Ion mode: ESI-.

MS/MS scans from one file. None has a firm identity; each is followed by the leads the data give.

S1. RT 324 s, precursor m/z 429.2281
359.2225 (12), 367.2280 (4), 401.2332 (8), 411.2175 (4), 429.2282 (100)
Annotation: C25H33O6-; most likely C25H34O6 as [M-H]-. No structure assigned. Confidence 0.85.
Candidates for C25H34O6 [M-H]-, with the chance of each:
  CC(=O)C1CC2=CC(=O)CCC2(C)C23OC2CC2(C)C(CCC2(O)CCC(=O)O)C13C: 0.28
  CCCc1cc(CC(O)C=CC2C(O)CC(=O)C2CC=CCCCC(=O)O)ccc1O: 0.08
  CC(=CCCC(C)C=C1OC(=O)C(C)=C1O)CCC=C(C)CCCC1=CC(O)OC1=O: 0.05
  none of these: 0.59
Annotated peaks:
  429.2282 = precursor
  411.2175 = C25H31O5- (loss of H2O)
  401.2332 = C24H33O5- (loss of CO)
  367.2280 = C24H31O3- (loss of CH2O3)
  359.2225 = C22H31O4- (loss of C3H2O2)

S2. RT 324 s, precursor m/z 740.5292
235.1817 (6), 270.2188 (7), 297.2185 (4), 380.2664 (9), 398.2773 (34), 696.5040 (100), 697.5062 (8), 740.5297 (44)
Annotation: [M-H]- of C37H71N7O8; a weak lead is Aspercryptin A2, CCCCCCCCCCC(CO)NC(=O)C(CC(N)=O)NC(=O)C(CCCCCC)NC(=O)C(NC(=O)C(NC(=O)C(C)N)C(C)O)C(C)CC or something close to it. Confidence 0.68.
Candidates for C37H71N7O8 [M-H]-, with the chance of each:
  Aspercryptin A2, CCCCCCCCCCC(CO)NC(=O)C(CC(N)=O)NC(=O)C(CCCCCC)NC(=O)C(NC(=O)C(NC(=O)C(C)N)C(C)O)C(C)CC: 0.68
  none of these: 0.32
Annotated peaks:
  740.5297 = precursor
  696.5040 = C35H66N7O7- (loss of C2H4O)
  398.2773 = C19H36N5O4-
  297.2185 = C16H29N2O3-
  270.2188 = C14H28N3O2-
  235.1817 = C14H23N2O-

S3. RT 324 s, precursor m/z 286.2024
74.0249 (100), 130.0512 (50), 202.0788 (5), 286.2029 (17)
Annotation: Tentatively the lipid FA 13:0;O amide of glycine (C15H29NO4, [M-H]-). Confidence 0.54.
Annotated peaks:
  286.2029 = precursor
  130.0512 = C5H8NO3-
  74.0249 = C2H4NO2-

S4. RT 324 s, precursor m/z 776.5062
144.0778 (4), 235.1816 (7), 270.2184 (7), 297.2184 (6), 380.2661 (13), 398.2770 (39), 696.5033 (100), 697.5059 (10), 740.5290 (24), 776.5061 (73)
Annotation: Tentative composition C37H71ClN7O8-. Confidence 0.68.
Candidates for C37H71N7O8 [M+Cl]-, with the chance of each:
  Aspercryptin A2, CCCCCCCCCCC(CO)NC(=O)C(CC(N)=O)NC(=O)C(CCCCCC)NC(=O)C(NC(=O)C(NC(=O)C(C)N)C(C)O)C(C)CC: 0.45
  none of these: 0.55
Annotated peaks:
  776.5061 = precursor
  740.5290 = C37H70N7O8- (loss of HCl)
  270.2184 = C14H28N3O2-
  235.1816 = C14H23N2O-
  144.0778 = C5H10N3O2-

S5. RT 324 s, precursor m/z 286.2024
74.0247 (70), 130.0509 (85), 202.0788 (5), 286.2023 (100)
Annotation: Tentatively the lipid FA 13:0;O amide of glycine (C15H29NO4, [M-H]-). Confidence 0.54.
Annotated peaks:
  286.2023 = precursor
  130.0509 = C5H8NO3-
  74.0247 = C2H4NO2-

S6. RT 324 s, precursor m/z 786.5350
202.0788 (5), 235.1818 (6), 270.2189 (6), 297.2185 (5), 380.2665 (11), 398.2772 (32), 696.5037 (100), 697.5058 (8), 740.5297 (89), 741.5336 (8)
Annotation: Tentative composition C38H72N7O10-. Confidence 0.83.
Annotated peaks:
  740.5297 = C37H70N7O8- (loss of CH2O2)
  696.5037 = C35H66N7O7- (loss of C3H6O3)
  398.2772 = C19H36N5O4-
  297.2185 = C16H29N2O3-
  270.2189 = C14H28N3O2-
  235.1818 = C14H23N2O-

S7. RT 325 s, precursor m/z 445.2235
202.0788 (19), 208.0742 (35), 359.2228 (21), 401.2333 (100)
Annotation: C25H33O7-; most likely C25H34O7 as [M-H]-. No structure assigned. Confidence 0.76.
Annotated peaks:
  401.2333 = C24H33O5- (loss of CO2)
  359.2228 = C22H31O4- (loss of C3H2O3)
  208.0742 = C11H12O4-•

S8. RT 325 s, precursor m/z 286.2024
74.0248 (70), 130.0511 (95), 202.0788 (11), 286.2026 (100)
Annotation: Tentatively the lipid FA 13:0;O amide of glycine (C15H29NO4, [M-H]-). Confidence 0.54.
Annotated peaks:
  286.2026 = precursor
  130.0511 = C5H8NO3-
  74.0248 = C2H4NO2-

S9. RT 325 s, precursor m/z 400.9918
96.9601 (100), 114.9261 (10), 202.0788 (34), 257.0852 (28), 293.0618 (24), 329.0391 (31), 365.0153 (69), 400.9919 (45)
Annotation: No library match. Ranked ion formulas (unconfirmed): C16H14ClO6S2- (63% of fragment height). Losses from the precursor: HCl to 365.0153.

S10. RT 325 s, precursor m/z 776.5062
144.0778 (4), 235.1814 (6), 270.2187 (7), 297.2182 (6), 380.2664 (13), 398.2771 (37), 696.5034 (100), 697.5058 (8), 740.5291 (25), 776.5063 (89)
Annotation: Tentative composition C37H71ClN7O8-. Confidence 0.68.
Candidates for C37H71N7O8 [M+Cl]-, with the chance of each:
  Aspercryptin A2, CCCCCCCCCCC(CO)NC(=O)C(CC(N)=O)NC(=O)C(CCCCCC)NC(=O)C(NC(=O)C(NC(=O)C(C)N)C(C)O)C(C)CC: 0.45
  none of these: 0.55
Annotated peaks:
  776.5063 = precursor
  740.5291 = C37H70N7O8- (loss of HCl)
  270.2187 = C14H28N3O2-
  235.1814 = C14H23N2O-
  144.0778 = C5H10N3O2-

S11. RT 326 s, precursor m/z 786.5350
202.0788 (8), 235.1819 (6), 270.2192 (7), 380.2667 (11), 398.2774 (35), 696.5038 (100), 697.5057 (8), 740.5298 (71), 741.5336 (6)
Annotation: Tentative composition C38H72N7O10-. Confidence 0.83.
Annotated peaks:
  740.5298 = C37H70N7O8- (loss of CH2O2)
  696.5038 = C35H66N7O7- (loss of C3H6O3)
  398.2774 = C19H36N5O4-
  380.2667 = C19H34N5O3-
  270.2192 = C14H28N3O2-
  235.1819 = C14H23N2O-

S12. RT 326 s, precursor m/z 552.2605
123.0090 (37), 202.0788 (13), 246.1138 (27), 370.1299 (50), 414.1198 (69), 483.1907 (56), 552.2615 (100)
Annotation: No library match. Ranked ion formulas (unconfirmed): C31H38NO8- (100% of fragment height). Top candidate: [M-H]- of C31H39NO8. If C31H38NO8-: fragment formulas: 414.1198 C21H20NO8-, 370.1299 C20H20NO6-, 246.1138 C14H16NO3-.

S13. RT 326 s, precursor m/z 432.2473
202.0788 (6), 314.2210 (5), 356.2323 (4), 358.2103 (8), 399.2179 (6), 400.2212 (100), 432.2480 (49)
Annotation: The ion is C25H35O6-. What was isolated is the M+1 isotope of that ion.

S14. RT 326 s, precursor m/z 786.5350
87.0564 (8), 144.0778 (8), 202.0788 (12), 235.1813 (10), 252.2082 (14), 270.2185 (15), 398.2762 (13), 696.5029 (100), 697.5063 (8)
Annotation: Tentative composition C38H72N7O10-. This scan alone may not settle the call. Confidence 0.82.
Annotated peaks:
  696.5029 = C35H66N7O7- (loss of C3H6O3)
  270.2185 = C14H28N3O2-
  252.2082 = C14H26N3O-
  235.1813 = C14H23N2O-
  144.0778 = C5H10N3O2-
  87.0564 = C3H7N2O-

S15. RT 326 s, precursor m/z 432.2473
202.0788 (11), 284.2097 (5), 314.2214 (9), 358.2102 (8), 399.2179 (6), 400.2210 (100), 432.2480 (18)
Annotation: The ion is C25H35O6-. What was isolated is the M+1 isotope of that ion.

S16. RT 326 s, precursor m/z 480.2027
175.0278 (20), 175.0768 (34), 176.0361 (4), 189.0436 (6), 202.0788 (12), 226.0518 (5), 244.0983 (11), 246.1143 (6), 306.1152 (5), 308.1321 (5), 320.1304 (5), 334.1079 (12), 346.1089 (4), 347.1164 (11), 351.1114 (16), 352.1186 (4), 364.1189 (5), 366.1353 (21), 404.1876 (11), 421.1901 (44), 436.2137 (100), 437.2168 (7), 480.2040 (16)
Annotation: C27H30NO7-; most likely C27H31NO7 as [M-H]-. No structure assigned. Confidence 0.85.
Annotated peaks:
  480.2040 = precursor
  436.2137 = C26H30NO5- (loss of CO2)
  421.1901 = C25H27NO5-•
  404.1876 = C25H26NO4- (loss of C2H4O3)
  366.1353 = C21H20NO5-
  364.1189 = C21H18NO5-
  352.1186 = C20H18NO5-
  351.1114 = C20H17NO5-•
  347.1164 = C21H17NO4-•
  346.1089 = C21H16NO4-
  334.1079 = C20H16NO4-
  246.1143 = C14H16NO3-
  244.0983 = C14H14NO3-
  226.0518 = C13H8NO3-
  176.0361 = C9H6NO3-
  175.0768 = C11H11O2-
  175.0278 = C9H5NO3-•
